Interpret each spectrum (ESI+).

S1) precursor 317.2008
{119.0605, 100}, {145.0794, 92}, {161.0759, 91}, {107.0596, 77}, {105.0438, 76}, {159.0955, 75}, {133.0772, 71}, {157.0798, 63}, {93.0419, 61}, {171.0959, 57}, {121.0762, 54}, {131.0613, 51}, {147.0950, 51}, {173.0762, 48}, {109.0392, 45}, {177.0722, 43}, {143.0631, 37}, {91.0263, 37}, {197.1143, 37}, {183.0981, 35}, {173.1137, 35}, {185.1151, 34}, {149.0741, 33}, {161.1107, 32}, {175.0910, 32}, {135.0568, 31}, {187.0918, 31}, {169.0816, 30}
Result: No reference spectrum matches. No formula scored well. Low-mass fragments fit 119.0605 C7H7N2+, 109.0392 C5H5N2O+. RT 1.7 min.

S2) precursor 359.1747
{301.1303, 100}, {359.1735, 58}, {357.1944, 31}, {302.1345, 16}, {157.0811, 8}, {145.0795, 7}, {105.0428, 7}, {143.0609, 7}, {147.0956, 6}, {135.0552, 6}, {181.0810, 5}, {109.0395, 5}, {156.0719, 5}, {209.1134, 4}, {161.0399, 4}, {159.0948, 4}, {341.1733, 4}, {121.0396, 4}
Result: Reads as metal adduct ion. RT 1.1 min.

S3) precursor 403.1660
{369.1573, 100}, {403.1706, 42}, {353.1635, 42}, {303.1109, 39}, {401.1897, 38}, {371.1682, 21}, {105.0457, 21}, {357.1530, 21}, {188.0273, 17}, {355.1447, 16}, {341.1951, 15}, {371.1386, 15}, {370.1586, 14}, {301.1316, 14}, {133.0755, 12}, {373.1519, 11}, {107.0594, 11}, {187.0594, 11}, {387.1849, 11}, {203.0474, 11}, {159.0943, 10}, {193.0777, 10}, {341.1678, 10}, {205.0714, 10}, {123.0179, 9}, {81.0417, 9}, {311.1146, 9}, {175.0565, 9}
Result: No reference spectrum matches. No formula scored well. Neutral losses: CH4O to 371.1386. RT 1.7 min.

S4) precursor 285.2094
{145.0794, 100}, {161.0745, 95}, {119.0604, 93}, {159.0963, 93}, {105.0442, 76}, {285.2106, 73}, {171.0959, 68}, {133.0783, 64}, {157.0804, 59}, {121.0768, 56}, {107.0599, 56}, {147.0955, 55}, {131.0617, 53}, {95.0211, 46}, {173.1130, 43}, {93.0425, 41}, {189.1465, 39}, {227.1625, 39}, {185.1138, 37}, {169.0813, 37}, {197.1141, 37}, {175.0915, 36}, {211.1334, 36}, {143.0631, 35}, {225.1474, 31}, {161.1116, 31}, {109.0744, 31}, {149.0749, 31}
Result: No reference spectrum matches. No formula scored well. Low-mass fragments fit 119.0604 C7H7N2+. RT 1.7 min.

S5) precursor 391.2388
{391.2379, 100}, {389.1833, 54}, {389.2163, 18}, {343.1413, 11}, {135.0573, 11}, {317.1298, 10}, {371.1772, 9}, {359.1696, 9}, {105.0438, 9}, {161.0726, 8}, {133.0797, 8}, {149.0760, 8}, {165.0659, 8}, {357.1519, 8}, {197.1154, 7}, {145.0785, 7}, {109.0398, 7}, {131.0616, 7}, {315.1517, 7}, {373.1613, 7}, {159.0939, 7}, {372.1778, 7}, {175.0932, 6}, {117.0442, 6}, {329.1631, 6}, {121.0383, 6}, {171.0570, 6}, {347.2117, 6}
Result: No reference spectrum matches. No formula scored well. Low-mass fragments fit 117.0442 C7H5N2+, 109.0398 C5H5N2O+. RT 1.3 min.

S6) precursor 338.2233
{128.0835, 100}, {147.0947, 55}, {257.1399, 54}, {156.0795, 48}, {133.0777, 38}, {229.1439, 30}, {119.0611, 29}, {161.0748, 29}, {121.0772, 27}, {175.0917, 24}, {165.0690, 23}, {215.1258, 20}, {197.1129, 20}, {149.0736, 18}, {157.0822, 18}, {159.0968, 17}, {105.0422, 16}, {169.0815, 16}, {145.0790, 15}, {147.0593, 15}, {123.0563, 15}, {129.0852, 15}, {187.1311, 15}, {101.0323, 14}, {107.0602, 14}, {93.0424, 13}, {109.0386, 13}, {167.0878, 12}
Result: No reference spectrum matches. No formula scored well. Low-mass fragments fit 107.0602 C6H7N2+. RT 0.8 min.

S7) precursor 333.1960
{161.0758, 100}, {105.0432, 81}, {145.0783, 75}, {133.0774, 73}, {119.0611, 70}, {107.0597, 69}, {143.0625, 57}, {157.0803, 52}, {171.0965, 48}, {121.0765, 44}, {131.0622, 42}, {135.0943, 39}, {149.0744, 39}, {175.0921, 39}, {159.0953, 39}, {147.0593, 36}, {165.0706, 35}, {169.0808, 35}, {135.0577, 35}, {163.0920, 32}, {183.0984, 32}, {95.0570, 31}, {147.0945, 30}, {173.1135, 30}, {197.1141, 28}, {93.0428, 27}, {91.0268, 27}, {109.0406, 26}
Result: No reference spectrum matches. No formula scored well. RT 1.5 min.

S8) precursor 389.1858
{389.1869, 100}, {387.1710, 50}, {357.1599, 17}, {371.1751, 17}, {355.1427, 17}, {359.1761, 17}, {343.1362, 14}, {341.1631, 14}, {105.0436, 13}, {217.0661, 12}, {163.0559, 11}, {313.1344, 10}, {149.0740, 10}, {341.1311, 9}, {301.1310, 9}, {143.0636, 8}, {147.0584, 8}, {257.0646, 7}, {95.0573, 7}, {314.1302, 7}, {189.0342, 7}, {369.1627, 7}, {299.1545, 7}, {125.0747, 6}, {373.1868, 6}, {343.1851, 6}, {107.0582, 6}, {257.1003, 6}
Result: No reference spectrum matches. No formula scored well. Neutral losses: H2O to 371.1751, CH4O to 357.1599. RT 1.2 min.

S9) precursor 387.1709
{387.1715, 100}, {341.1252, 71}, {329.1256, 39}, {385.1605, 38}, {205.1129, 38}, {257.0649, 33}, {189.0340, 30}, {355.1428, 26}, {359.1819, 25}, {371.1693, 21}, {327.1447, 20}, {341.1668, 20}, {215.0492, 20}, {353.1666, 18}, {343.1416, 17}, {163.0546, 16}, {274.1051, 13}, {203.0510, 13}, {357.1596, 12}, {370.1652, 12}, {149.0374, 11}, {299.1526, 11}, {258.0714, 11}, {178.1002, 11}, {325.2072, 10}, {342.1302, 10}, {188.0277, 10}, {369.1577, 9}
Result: Likely calcium adduct ion: CaC18H30NO4Na+. RT 0.9 min.

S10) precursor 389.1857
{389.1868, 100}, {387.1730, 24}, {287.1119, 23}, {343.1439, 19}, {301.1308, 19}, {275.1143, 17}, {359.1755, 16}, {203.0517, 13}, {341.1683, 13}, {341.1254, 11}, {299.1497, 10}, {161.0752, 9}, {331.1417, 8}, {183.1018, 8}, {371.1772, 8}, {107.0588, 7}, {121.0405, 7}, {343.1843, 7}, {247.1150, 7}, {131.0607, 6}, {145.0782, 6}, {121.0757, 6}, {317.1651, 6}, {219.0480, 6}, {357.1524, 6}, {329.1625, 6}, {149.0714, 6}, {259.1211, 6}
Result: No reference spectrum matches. No formula scored well. Neutral losses: CH2O to 359.1755, C2H6O to 343.1439. RT 0.8 min.

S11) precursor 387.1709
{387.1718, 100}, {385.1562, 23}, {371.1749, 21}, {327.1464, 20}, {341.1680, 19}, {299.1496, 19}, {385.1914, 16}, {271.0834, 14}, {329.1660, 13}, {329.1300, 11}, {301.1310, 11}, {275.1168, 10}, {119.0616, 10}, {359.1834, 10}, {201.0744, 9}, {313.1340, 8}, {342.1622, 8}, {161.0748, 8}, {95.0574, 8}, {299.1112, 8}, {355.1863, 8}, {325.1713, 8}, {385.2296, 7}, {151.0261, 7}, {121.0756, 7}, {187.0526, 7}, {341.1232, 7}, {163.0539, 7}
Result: Tentative composition C24H23N2O3+. RT 1.5 min.

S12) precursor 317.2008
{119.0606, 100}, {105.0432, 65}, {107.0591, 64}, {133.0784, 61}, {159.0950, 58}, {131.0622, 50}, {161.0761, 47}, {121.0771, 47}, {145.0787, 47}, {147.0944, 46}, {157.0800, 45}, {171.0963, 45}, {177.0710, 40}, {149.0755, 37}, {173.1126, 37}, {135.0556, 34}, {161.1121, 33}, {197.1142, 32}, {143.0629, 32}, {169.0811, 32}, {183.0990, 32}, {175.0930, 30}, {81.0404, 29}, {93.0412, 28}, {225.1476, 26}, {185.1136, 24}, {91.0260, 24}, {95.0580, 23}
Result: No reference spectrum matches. No formula scored well. Low-mass fragments fit 119.0606 C7H7N2+. RT 1.0 min.

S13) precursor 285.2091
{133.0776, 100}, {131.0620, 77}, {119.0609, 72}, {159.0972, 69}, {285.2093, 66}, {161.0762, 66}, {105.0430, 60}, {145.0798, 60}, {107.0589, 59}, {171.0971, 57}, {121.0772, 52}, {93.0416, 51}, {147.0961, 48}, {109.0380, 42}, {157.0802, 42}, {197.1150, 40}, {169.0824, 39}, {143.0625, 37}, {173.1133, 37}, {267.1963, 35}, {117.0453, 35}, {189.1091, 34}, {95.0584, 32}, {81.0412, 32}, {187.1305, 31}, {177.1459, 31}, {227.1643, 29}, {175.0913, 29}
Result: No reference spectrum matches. No formula scored well. Low-mass fragments fit 119.0609 C7H7N2+, 117.0453 C7H5N2+. RT 1.0 min.

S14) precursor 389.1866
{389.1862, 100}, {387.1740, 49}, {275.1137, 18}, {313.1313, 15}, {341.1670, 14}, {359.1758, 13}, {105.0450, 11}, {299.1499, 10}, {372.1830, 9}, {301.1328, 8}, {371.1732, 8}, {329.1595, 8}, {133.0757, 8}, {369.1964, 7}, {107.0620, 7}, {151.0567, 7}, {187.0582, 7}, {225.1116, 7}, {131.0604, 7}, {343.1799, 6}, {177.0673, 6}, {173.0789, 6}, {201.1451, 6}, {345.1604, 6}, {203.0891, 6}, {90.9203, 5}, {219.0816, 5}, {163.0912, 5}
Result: Tentative composition C24H25N2O3+. A better scan would help confirm this. RT 1.6 min.

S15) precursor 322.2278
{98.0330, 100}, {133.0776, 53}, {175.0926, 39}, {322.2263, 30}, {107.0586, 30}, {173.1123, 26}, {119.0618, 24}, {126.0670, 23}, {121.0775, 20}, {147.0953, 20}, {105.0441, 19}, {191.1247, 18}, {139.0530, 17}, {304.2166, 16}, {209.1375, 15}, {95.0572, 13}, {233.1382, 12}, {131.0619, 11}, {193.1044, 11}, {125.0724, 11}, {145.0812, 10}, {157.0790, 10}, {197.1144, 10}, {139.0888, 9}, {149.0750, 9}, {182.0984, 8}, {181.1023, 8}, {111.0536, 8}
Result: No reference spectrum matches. No formula scored well. Neutral losses: H2O to 304.2166. RT 0.6 min.

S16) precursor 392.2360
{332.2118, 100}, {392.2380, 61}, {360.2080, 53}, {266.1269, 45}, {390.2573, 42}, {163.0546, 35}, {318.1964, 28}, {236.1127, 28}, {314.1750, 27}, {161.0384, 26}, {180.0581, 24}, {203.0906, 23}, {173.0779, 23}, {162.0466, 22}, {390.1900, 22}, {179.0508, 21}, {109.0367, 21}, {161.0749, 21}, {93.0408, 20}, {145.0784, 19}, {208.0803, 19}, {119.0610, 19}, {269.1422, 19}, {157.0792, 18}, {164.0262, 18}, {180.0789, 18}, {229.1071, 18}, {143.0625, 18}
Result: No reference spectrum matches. No formula scored well. Neutral losses: CH4O to 360.2080. Low-mass fragments fit 163.0546 C13H7+, 119.0610 C7H7N2+. RT 1.0 min.

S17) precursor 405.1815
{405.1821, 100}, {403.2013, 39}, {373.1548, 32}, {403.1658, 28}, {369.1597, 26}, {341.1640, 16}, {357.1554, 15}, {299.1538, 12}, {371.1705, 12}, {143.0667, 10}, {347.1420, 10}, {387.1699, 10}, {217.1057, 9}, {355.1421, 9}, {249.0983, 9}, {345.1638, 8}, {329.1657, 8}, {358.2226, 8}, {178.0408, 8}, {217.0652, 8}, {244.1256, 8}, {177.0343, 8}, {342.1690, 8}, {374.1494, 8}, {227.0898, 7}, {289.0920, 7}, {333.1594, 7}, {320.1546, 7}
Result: Tentative composition C24H25N2O4+. RT 1.4 min.

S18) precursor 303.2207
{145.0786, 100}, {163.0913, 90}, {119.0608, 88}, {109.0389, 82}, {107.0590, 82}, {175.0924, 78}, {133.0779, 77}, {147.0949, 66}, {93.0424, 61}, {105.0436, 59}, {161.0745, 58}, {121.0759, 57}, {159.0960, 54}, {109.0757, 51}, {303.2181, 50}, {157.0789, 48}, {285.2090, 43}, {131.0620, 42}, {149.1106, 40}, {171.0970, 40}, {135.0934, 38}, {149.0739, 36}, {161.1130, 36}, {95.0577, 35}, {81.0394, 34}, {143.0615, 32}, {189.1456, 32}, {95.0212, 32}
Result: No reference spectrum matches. No formula scored well. Neutral losses: H2O to 285.2090. RT 1.3 min.

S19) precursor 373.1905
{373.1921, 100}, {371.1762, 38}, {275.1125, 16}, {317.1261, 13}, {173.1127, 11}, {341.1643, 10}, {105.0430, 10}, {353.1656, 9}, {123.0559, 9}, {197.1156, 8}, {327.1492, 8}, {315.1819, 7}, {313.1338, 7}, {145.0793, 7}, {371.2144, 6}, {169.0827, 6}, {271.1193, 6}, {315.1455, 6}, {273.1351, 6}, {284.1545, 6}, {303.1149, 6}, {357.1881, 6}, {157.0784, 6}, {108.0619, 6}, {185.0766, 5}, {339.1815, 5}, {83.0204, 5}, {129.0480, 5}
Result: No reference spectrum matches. No formula scored well. Neutral losses: CH4O to 341.1643, C4H8 to 317.1261. Low-mass fragments fit 123.0559 C6H7N2O+. RT 1.5 min.

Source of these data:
Sample origin: Sarcophyton glaucum
Instrument: maXis
Latitude and longitude as deposited: 7.21 N, 134.38 E
Strain: S. glaucum clade D
Material: soft coral crude extract
Method: C18 reverse phase, ESI positive, maXis
Extract: dichloromethane-methanol (1:1)
Setting: Neco Channel
Dataset: Sarcophyton coral samples from Palau
Tags: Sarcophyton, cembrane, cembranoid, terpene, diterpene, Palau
